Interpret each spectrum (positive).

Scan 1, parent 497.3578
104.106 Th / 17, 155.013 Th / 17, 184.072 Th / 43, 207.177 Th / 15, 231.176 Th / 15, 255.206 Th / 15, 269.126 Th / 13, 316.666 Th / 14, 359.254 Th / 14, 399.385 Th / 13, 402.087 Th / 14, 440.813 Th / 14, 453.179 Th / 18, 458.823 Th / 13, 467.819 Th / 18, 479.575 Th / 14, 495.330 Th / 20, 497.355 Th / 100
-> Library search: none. Formula: undetermined. Low-mass fragments fit 104.106 C5H14NO+. Retention time: 497 s.

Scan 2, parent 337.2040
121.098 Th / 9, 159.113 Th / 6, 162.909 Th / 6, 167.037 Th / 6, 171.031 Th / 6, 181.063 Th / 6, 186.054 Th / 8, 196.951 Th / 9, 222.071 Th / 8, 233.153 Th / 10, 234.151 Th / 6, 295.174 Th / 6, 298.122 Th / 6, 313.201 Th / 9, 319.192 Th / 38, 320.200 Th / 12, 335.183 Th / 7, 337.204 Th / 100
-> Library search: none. Formula: undetermined. Precursor loses H2O to 319.192. Retention time: 541 s.

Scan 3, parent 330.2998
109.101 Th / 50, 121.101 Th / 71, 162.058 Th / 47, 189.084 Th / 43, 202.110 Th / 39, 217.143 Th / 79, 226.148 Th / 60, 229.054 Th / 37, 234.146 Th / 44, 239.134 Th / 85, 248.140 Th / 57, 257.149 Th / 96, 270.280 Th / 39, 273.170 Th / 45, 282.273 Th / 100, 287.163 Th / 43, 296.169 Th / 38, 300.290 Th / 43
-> Best ion formula, uncertain: C19H40NO3+. Much of the strong signal is not assigned to this ion. Retention time: 503 s.

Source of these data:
Species: Mus musculus
Mass spectrometer: maXis
Preparation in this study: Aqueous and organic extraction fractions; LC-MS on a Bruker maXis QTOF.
Material: stool
Extract: aqueous
Dataset: Mouse dataset
